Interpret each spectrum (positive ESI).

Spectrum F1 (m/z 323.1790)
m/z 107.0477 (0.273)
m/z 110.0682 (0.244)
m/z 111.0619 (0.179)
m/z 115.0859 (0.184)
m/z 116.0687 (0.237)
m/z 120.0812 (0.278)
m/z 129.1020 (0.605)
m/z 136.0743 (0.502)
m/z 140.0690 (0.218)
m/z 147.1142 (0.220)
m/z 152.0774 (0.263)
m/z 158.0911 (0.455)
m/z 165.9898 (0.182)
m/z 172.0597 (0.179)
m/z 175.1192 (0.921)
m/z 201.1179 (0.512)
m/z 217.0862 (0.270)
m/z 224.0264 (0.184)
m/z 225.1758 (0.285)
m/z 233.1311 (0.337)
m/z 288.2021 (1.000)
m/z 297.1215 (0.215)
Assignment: Low-mass fragments fit 115.0859 C5H11N2O+. RT = 1.9 min

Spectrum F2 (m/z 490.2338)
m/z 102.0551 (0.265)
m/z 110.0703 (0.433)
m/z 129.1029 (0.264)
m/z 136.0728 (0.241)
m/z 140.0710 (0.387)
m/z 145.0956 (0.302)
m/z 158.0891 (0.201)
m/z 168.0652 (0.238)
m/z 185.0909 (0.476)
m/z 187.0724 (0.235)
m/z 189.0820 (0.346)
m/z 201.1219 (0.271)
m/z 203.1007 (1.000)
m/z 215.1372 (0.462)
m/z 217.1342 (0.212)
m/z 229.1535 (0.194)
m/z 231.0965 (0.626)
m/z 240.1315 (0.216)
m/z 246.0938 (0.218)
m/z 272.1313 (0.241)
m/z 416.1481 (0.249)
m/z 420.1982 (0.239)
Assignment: Low-mass fragments fit 145.0956 C6H13N2O2+, 102.0551 C4H8NO2+. RT = 2.4 min

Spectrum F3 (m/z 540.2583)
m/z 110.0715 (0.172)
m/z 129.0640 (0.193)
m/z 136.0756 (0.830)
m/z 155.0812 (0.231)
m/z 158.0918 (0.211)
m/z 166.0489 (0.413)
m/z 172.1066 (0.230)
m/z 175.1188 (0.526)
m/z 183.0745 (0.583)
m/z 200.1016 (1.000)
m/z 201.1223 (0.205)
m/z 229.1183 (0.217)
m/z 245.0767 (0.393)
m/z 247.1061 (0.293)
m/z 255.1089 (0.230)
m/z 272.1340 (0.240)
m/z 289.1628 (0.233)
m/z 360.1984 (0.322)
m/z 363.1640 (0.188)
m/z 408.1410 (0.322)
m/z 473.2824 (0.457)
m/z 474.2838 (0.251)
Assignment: Neutral losses: C6H12O6 to 360.1984. RT = 2.7 min

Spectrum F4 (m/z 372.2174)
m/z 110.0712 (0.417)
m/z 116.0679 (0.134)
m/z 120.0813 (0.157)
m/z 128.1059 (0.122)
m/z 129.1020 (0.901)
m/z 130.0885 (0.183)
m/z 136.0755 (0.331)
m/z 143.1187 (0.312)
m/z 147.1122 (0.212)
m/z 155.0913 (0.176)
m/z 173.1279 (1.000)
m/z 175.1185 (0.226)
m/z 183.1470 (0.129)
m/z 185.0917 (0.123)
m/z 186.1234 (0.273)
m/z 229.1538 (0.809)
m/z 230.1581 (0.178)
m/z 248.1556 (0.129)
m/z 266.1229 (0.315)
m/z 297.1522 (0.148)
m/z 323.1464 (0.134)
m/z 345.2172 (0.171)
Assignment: No confident match or formula. RT = 2.9 min

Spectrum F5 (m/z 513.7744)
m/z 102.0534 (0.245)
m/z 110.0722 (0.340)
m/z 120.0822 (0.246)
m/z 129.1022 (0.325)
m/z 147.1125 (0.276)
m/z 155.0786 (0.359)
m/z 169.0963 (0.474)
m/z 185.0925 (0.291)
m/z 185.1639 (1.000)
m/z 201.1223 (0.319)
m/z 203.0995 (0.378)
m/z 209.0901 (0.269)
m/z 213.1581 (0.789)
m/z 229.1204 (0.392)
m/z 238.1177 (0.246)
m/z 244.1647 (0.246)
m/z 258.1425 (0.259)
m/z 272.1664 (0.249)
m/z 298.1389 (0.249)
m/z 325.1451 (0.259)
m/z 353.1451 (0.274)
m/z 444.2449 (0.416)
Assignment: Low-mass fragments fit 102.0534 C4H8NO2+. RT = 2.6 min

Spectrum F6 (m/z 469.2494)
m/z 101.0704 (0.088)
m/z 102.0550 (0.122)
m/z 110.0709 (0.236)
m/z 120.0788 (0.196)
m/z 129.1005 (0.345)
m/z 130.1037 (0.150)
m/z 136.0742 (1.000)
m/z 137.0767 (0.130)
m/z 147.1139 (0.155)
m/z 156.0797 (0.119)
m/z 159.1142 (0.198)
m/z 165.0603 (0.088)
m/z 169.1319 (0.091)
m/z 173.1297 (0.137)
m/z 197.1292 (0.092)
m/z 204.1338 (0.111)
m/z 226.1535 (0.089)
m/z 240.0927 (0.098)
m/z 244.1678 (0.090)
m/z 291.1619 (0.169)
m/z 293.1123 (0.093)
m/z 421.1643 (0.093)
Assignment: Low-mass fragments fit 102.0550 C4H8NO2+, 101.0704 C4H9N2O+. RT = 3.0 min

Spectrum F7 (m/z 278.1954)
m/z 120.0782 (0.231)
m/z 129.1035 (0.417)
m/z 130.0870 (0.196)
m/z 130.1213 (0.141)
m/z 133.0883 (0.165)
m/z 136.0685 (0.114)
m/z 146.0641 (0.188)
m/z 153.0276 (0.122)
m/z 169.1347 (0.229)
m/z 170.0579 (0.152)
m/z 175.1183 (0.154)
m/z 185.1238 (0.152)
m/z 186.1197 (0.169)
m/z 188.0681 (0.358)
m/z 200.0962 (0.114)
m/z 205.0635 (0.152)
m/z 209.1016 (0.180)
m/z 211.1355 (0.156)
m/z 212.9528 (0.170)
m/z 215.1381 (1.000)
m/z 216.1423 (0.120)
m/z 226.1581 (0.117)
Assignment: Low-mass fragments fit 169.1347 C9H17N2O+. RT = 1.8 min

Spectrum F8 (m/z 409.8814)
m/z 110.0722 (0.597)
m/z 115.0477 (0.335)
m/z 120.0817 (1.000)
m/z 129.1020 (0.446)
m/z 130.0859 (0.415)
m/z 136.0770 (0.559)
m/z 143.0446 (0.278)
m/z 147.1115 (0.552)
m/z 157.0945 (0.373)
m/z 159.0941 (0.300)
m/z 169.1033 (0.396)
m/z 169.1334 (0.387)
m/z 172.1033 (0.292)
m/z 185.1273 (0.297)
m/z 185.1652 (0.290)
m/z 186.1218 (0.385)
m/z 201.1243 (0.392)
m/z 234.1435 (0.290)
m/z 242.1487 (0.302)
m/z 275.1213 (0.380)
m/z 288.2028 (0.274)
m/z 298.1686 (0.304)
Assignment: Low-mass fragments fit 147.1115 C6H15N2O2+. RT = 2.4 min

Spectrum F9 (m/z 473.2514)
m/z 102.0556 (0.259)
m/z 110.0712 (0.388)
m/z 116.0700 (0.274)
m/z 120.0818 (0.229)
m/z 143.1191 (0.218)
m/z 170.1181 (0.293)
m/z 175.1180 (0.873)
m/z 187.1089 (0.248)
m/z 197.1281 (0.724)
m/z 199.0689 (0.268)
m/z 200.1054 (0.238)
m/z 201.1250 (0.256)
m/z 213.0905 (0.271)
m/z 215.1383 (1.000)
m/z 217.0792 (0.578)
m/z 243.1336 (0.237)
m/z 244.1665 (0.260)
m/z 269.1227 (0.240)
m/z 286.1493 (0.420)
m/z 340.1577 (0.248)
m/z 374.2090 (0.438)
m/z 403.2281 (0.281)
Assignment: Low-mass fragments fit 143.1191 C7H15N2O+, 116.0700 C5H10NO2+, 102.0556 C4H8NO2+. RT = 2.8 min

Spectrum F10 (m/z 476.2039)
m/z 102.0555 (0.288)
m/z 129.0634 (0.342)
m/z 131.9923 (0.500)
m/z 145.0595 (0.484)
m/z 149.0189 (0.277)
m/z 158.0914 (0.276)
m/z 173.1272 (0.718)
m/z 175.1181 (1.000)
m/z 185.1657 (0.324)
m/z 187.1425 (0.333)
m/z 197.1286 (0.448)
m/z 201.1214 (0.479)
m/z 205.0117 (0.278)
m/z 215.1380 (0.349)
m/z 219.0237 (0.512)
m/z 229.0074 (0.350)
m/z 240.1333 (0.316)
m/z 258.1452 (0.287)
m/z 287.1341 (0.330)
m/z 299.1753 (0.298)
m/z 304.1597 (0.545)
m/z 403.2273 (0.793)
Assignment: Low-mass fragments fit 145.0595 C5H9N2O3+, 102.0555 C4H8NO2+. RT = 2.9 min

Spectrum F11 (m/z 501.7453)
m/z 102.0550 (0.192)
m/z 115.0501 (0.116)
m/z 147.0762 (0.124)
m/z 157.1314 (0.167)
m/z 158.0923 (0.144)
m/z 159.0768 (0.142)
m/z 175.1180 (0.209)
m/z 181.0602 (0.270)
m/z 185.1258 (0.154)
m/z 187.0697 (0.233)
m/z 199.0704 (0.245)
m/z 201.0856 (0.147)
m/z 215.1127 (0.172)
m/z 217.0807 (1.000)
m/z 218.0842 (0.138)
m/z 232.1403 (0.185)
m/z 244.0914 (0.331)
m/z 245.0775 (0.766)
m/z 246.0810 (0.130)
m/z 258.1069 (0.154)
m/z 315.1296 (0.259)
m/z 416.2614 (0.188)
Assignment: Low-mass fragments fit 102.0550 C4H8NO2+. RT = 2.8 min

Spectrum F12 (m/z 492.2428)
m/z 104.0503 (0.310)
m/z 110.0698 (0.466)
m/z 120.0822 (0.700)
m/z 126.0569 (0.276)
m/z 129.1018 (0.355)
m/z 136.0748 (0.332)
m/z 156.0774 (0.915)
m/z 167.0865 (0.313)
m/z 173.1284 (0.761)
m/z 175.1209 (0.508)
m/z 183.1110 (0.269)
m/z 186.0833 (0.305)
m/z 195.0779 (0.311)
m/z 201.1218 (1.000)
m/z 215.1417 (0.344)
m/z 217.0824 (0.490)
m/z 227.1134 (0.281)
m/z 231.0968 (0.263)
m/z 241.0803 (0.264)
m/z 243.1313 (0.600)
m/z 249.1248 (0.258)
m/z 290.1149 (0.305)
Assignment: Low-mass fragments fit 104.0503 C7H6N+. RT = 2.9 min

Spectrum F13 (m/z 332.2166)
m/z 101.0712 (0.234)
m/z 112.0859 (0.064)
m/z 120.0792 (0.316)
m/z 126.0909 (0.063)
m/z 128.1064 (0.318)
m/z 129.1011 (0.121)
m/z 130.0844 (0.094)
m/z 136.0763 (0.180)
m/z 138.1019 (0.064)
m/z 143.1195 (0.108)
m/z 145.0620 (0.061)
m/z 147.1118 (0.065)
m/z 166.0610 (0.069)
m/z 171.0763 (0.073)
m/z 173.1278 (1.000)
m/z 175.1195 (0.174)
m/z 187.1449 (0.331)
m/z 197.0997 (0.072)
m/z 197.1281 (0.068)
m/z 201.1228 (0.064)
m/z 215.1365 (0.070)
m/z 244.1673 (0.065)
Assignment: Low-mass fragments fit 147.1118 C6H15N2O2+, 101.0712 C4H9N2O+. Tentative formulas, best first: C15H30N3O5+ (88% of fragment height). RT = 2.4 min

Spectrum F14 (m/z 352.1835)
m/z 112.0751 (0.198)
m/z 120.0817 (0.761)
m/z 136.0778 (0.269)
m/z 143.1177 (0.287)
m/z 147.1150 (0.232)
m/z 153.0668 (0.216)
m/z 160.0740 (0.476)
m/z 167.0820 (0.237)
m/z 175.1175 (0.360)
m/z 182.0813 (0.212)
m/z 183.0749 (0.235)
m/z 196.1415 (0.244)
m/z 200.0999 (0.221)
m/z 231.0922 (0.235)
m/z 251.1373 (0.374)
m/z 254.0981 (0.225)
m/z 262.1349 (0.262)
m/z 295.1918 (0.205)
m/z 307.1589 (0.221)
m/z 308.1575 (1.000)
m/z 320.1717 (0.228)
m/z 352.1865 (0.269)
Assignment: Not annotated. RT = 2.1 min

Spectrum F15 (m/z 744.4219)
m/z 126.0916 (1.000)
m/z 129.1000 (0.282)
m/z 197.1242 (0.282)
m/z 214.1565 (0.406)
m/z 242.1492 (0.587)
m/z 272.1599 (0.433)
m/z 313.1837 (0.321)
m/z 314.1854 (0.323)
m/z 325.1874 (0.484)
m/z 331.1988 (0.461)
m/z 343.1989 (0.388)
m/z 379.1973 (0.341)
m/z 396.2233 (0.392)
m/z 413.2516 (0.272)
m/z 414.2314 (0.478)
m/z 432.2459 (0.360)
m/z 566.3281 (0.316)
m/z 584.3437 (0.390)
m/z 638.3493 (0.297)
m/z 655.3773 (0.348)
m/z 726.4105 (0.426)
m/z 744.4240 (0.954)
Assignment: Neutral losses: H2O to 726.4105. RT = 2.7 min

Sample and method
Organism: Mus musculus
Instrument: maXis
Preparation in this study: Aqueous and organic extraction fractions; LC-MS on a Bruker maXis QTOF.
Sample metadata: extract: aqueous
Study: Mouse dataset
Keywords: Mouse
